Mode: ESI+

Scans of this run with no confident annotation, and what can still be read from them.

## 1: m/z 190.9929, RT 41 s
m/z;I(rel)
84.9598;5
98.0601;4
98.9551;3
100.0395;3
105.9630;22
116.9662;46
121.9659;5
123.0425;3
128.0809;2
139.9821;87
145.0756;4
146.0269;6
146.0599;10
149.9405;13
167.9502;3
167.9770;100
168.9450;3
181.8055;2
Likely inorganic or metal-containing ion.

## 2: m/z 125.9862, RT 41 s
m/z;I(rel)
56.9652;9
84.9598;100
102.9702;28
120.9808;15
Likely calcium adduct ion: CaC3H4NO2+.

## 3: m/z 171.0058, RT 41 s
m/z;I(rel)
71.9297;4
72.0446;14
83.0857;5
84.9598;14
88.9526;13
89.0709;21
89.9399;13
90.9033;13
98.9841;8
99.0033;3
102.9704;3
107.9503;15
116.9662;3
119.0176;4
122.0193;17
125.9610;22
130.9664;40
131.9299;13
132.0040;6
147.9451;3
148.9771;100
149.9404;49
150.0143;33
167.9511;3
Likely inorganic or metal-containing ion.

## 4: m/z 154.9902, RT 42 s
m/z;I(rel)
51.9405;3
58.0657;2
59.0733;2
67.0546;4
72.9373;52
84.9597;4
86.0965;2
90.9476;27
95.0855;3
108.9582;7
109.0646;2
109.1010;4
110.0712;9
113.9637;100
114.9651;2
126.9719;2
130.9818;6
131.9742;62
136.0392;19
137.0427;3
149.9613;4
Likely inorganic or metal-containing ion.

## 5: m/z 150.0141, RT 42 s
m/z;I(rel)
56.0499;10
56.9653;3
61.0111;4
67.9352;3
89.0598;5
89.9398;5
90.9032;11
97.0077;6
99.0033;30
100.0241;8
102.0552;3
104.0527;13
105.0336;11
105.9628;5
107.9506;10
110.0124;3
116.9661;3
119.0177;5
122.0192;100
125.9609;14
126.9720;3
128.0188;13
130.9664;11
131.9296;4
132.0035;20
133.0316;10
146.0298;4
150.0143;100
Neutral losses: H2O to 132.0035, CO to 122.0192.

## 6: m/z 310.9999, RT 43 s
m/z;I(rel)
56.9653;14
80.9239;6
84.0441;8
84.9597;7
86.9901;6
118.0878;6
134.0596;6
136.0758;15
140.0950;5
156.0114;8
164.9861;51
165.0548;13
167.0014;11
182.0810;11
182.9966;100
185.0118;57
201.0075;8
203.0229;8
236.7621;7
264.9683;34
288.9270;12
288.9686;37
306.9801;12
By mass alone: 84.0441 C4H6NO+.

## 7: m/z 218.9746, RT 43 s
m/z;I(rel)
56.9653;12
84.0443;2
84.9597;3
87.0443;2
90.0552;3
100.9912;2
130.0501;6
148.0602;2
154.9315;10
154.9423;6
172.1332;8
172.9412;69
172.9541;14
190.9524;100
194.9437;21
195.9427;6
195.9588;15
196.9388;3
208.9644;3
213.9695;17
Likely inorganic or metal-containing ion.

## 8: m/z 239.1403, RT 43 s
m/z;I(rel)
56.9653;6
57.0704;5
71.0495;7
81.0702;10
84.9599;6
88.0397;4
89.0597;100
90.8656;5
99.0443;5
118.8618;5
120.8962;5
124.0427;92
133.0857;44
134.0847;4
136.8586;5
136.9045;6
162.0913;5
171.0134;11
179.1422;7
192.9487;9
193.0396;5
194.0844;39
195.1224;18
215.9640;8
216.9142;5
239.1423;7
Best ion formula, uncertain: C12H19N2O3+. A better scan would help confirm this. Much of the strong signal is not assigned to this ion.

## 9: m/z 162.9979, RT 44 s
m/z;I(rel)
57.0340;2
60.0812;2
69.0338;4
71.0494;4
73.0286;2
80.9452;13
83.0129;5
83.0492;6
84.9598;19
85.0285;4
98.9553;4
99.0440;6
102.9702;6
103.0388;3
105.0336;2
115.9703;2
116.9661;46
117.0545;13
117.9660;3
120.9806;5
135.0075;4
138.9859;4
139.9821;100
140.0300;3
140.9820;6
Likely inorganic or metal-containing ion. A better scan would help confirm this.

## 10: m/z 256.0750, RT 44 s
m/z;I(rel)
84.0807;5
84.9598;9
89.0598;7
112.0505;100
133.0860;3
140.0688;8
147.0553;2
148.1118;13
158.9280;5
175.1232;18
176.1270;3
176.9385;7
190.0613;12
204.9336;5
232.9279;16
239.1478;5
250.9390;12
By mass alone: 148.1118 C10H14N+, 112.0505 C4H6N3O+, 89.0598 C4H9O2+.

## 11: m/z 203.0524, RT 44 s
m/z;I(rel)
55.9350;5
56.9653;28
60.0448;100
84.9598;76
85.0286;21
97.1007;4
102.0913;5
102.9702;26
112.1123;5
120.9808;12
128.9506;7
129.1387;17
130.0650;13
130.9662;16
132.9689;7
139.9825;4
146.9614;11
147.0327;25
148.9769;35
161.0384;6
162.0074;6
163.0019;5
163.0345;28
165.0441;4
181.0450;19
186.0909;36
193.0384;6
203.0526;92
Likely calcium adduct ion: CaC6H15N2OS+.

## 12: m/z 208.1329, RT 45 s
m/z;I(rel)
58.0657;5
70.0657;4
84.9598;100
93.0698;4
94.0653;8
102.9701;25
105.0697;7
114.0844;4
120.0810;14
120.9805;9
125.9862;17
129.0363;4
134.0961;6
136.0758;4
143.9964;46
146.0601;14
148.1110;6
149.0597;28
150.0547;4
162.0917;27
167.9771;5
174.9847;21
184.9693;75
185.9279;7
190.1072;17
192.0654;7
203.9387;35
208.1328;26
Best ion formula, uncertain: C12H18NO2+. Much of the strong signal is not assigned to this ion.

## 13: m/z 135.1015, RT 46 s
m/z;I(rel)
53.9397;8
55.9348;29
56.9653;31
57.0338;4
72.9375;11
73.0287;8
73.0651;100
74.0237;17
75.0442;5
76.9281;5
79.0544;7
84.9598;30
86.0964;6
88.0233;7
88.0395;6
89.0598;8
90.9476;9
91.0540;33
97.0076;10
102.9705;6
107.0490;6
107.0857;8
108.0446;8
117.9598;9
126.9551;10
Likely 2-(2-Ethoxyethoxy)ethanol, CCOCCOCCO (C6H14O3, [M+H]+). Much of the strong signal is not assigned to this ion.

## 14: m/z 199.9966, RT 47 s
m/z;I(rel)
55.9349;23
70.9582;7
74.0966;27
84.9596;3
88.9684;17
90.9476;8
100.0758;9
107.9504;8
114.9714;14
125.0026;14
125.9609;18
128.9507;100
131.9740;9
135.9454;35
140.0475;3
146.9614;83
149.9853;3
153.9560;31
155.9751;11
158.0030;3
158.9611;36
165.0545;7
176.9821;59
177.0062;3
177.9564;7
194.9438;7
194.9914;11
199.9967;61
Likely inorganic or metal-containing ion.

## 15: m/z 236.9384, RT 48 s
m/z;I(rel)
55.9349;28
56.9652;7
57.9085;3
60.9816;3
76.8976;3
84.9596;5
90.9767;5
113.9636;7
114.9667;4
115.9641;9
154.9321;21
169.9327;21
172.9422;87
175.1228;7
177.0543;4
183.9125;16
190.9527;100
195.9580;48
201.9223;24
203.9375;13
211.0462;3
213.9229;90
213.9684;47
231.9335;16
Likely inorganic or metal-containing ion.
